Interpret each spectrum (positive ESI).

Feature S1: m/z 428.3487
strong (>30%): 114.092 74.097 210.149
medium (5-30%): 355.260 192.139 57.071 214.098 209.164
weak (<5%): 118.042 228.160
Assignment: Low-mass fragments fit 114.092 C6H12NO+, 74.097 C4H12N+. Formula: undetermined. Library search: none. Observed at 6.2 min.

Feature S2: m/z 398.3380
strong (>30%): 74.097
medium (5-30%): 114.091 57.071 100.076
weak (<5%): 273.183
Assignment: Tentative formulas, best first: C22H44N3O3+ (56% of fragment height). The first would be C22H43N3O3 as [M+H]+. If C22H44N3O3+: assigned ions: 114.091 C6H12NO+, 100.076 C5H10NO+, 74.097 C4H12N+, 57.071 C4H9+. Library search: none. Observed at 6.4 min.

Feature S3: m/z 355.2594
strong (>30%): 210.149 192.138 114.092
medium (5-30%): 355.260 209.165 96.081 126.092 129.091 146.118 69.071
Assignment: Likely formula C19H34N2O4 ([M+H]+, ion C19H35N2O4+). Observed at 6.2 min.
Peak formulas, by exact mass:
  m/z 355.260 C19H35N2O4+ (precursor)
  m/z 210.149 C12H20NO2+ loss of C7H15NO2
  m/z 209.165 C12H21N2O+ loss of C7H14O3
  m/z 192.138 C12H18NO+ loss of C7H17NO3
  m/z 146.118 C7H16NO2+
  m/z 129.091 C7H13O2+
  m/z 126.092 C7H12NO+
  m/z 114.092 C6H12NO+
  m/z 96.081 C6H10N+
  m/z 69.071 C5H9+
Ranked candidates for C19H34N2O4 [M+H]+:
  0.10 COC(=O)CCCCCNC(=O)CCCCCN1CCCCCC1=O (in silico)
  0.90 something else

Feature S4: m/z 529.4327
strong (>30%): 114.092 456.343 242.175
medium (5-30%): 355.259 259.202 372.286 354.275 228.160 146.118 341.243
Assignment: Low-mass fragments fit 114.092 C6H12NO+. Tentative formulas, best first: C28H57N4O5+ (63% of fragment height). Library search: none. Observed at 6.3 min.

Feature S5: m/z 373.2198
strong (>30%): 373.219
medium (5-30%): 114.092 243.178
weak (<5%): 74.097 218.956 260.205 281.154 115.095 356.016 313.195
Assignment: Low-mass fragments fit 114.092 C6H12NO+, 74.097 C4H12N+. Formula: undetermined. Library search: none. Observed at 6.3 min.

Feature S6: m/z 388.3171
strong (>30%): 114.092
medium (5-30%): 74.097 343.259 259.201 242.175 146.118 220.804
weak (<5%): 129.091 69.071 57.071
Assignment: Precursor loses C2H7N to 343.259. Low-mass fragments fit 146.118 C7H16NO2+, 114.092 C6H12NO+, 74.097 C4H12N+. Formula: undetermined. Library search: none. Observed at 6.2 min.

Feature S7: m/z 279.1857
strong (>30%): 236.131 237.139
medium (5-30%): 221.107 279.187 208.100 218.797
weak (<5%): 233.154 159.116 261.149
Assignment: Likely formula C19H22N2 ([M+H]+, ion C19H23N2+). Observed at 6.4 min.
Peak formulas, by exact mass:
  m/z 279.187 C19H23N2+ (precursor)
  m/z 237.139 C16H17N2+ loss of C3H6
  m/z 236.131 C16H16N2+•
  m/z 221.107 C15H13N2+ loss of C4H10
  m/z 208.100 C14H12N2+•
Ranked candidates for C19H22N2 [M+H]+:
  0.10 CCN(c1ccc(-c2cc3ccccc3[nH]2)cc1)C(C)C (in silico)
  0.90 something else

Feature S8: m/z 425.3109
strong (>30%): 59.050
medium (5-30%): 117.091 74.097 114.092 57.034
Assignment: [M+H]+ of C21H44O8; a weak lead is CC(O)COCC(C)OCC(C)OCC(C)OCC(C)OCC(C)OCC(C)O or something close to it. Class: Organooxygen compounds. Observed at 6.2 min.
Peak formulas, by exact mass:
  m/z 117.091 C6H13O2+
  m/z 59.050 C3H7O+
  m/z 57.034 C3H5O+
Ranked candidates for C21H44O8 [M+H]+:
  0.30 PPG (7), CC(O)COC(C)COC(C)COC(C)COC(C)COC(C)COC(C)CO
  0.04 CC(O)COCC(C)OCC(C)OCC(C)OCC(C)OCC(C)OCC(C)O
  0.66 something else

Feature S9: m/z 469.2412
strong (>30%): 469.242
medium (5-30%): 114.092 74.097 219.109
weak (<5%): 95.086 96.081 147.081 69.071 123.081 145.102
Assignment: Best ion formula, uncertain: C22H38NaO9+. Another ion of the same compound would help confirm this. Observed at 6.1 min.

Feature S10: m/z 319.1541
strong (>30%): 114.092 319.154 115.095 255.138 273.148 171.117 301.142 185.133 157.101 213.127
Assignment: Likely formula C18H22O5 ([M+H]+, ion C18H23O5+). Observed at 6.3 min.
Peak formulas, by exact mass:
  m/z 319.154 C18H23O5+ (precursor)
  m/z 213.127 C15H17O+ loss of C3H6O4
  m/z 185.133 C14H17+ loss of C4H6O5
  m/z 171.117 C13H15+ loss of C5H8O5
  m/z 157.101 C12H13+ loss of C6H10O5

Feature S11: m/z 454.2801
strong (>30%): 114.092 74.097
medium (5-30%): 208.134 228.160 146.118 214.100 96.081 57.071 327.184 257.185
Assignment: Low-mass fragments fit 146.118 C7H16NO2+, 114.092 C6H12NO+, 96.081 C6H10N+, 74.097 C4H12N+. Formula: undetermined. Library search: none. Observed at 6.4 min.

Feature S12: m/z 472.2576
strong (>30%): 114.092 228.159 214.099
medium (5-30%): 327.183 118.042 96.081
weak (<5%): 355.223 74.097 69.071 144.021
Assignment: Low-mass fragments fit 114.092 C6H12NO+, 96.081 C6H10N+. Formula: undetermined. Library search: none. Observed at 6.4 min.

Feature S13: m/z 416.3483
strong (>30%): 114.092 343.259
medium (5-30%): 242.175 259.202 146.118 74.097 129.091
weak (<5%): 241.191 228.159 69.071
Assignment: Low-mass fragments fit 146.118 C7H16NO2+, 129.091 C7H13O2+, 114.092 C6H12NO+, 74.097 C4H12N+. Formula: undetermined. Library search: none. Observed at 6.2 min.

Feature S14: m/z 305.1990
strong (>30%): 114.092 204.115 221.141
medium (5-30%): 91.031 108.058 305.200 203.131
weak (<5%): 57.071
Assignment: Low-mass fragments fit 114.092 C6H12NO+. Tentative formulas, best first: C14H30N2O3P+ (87% of fragment height). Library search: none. Observed at 6.3 min.

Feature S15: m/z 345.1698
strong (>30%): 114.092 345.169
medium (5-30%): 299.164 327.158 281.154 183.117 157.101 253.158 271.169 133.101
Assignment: Composition C20H25O5+; not identified further. A better scan would help confirm this. Observed at 6.3 min.

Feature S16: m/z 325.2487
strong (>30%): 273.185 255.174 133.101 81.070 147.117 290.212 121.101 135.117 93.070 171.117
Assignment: Composition C18H33N2O3+; not identified further. A better scan would help confirm this. Observed at 6.4 min.
Peak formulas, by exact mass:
  m/z 290.212 C18H28NO2+ loss of H2O + NH3
  m/z 171.117 C13H15+ loss of C5H18N2O3
  m/z 147.117 C11H15+ loss of C7H18N2O3
  m/z 135.117 C10H15+ loss of C8H18N2O3
  m/z 133.101 C10H13+ loss of C8H20N2O3
  m/z 121.101 C9H13+
  m/z 93.070 C7H9+
  m/z 81.070 C6H9+

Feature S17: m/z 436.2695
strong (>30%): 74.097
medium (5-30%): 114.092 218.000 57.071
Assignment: Low-mass fragments fit 114.092 C6H12NO+, 74.097 C4H12N+. Tentative formulas, best first: C24H38NO6+ (66% of fragment height). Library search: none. Observed at 6.4 min.

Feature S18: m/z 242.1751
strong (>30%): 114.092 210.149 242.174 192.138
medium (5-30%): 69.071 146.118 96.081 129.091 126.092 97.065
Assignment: Precursor loses CH4O to 210.149. Low-mass fragments fit 146.118 C7H16NO2+, 129.091 C7H13O2+, 126.092 C7H12NO+, 114.092 C6H12NO+, 97.065 C6H9O+, 96.081 C6H10N+, 69.071 C5H9+. Formula: undetermined. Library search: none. Observed at 6.1 min.

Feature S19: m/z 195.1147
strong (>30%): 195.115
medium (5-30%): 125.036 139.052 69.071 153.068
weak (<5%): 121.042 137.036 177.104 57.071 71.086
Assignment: [M+H]+ of C8H19O3P; a weak lead is Octylphosphonic acid, CCCCCCCCP(=O)(O)O or something close to it. Observed at 6.3 min.
Peak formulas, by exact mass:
  m/z 195.115 C8H20O3P+ (precursor)
  m/z 153.068 C5H14O3P+ loss of C3H6
  m/z 139.052 C4H12O3P+ loss of C4H8
  m/z 137.036 C4H10O3P+ loss of C4H10
  m/z 125.036 C3H10O3P+ loss of C5H10
  m/z 71.086 C5H11+ loss of C3H9O3P
  m/z 69.071 C5H9+ loss of C3H11O3P
  m/z 57.071 C4H9+ loss of C4H11O3P
Ranked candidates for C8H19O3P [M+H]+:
  0.41 Octylphosphonic acid, CCCCCCCCP(=O)(O)O
  0.59 something else

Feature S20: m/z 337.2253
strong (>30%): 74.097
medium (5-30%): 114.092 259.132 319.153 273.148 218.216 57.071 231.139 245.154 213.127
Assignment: Low-mass fragments fit 114.092 C6H12NO+, 74.097 C4H12N+. Formula: undetermined. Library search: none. Observed at 6.3 min.

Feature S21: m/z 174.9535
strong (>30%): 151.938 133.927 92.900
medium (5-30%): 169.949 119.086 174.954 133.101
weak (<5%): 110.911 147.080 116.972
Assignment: Likely inorganic or metal-containing ion. Observed at 6.3 min.

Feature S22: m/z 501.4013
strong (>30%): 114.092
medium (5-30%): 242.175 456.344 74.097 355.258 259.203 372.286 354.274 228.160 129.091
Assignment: Precursor loses C2H7N to 456.344. Low-mass fragments fit 129.091 C7H13O2+, 114.092 C6H12NO+, 74.097 C4H12N+. Tentative formulas, best first: C26H53N4O5+ (75% of fragment height). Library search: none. Observed at 6.3 min.

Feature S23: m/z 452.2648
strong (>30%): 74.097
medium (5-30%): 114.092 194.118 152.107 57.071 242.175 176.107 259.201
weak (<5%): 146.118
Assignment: Low-mass fragments fit 152.107 C9H14NO+, 114.092 C6H12NO+, 74.097 C4H12N+. Formula: undetermined. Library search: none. Observed at 6.3 min.

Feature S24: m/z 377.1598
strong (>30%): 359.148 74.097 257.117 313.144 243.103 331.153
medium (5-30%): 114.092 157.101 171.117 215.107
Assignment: Precursor loses CH2O2 + H2O to 313.144, C6H10O5 to 215.107. Low-mass fragments fit 171.117 C13H15+, 114.092 C6H12NO+, 74.097 C4H12N+. Formula: undetermined. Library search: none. Observed at 6.2 min.

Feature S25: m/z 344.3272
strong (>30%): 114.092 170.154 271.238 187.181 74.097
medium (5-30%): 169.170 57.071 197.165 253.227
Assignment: Low-mass fragments fit 169.170 C10H21N2+, 114.092 C6H12NO+, 74.097 C4H12N+. Formula: undetermined. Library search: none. Observed at 6.1 min.

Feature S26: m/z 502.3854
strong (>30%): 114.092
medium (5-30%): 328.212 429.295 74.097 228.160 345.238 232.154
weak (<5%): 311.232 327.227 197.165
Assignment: Low-mass fragments fit 114.092 C6H12NO+, 74.097 C4H12N+. Tentative formulas, best first: C26H52N3O6+ (47% of fragment height). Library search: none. Observed at 6.4 min.

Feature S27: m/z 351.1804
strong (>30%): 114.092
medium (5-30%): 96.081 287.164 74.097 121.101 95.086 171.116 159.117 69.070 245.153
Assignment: Best ion formula, uncertain: C19H27O6+. Observed at 6.1 min.
Peak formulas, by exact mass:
  m/z 171.116 C13H15+ loss of C6H12O6
  m/z 159.117 C12H15+ loss of C7H12O6
  m/z 121.101 C9H13+
  m/z 95.086 C7H11+
  m/z 69.070 C5H9+

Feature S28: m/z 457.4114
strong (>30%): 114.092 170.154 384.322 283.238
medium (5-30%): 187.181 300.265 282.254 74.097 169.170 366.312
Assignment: Best ion formula, uncertain: C25H53N4O3+. Observed at 6.3 min.
Peak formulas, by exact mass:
  m/z 300.265 C16H34N3O2+ loss of C9H19NO
  m/z 283.238 C16H31N2O2+ loss of C9H22N2O
  m/z 282.254 C16H32N3O+ loss of C9H21NO2
  m/z 187.181 C10H23N2O+
  m/z 170.154 C10H20NO+
  m/z 169.170 C10H21N2+
  m/z 114.092 C6H12NO+
  m/z 74.097 C4H12N+

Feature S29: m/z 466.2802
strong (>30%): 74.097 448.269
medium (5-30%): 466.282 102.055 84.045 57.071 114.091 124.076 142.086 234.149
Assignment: Best ion formula, uncertain: C25H40NO7+. Observed at 6.2 min.
Peak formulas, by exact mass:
  m/z 466.282 C25H40NO7+ (precursor)
  m/z 234.149 C14H20NO2+
  m/z 142.086 C7H12NO2+
  m/z 124.076 C7H10NO+
  m/z 114.091 C6H12NO+
  m/z 102.055 C4H8NO2+
  m/z 84.045 C4H6NO+
  m/z 74.097 C4H12N+
  m/z 57.071 C4H9+

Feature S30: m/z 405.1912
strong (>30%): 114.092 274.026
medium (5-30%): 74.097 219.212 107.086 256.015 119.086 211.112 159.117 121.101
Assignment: Best ion formula, uncertain: C22H29O7+. Observed at 6.1 min.
Peak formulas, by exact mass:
  m/z 211.112 C15H15O+ loss of C7H14O6
  m/z 159.117 C12H15+
  m/z 121.101 C9H13+
  m/z 119.086 C9H11+
  m/z 107.086 C8H11+

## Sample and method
Source given for the study: environmental samples
MS platform: Q Exactive
Preparation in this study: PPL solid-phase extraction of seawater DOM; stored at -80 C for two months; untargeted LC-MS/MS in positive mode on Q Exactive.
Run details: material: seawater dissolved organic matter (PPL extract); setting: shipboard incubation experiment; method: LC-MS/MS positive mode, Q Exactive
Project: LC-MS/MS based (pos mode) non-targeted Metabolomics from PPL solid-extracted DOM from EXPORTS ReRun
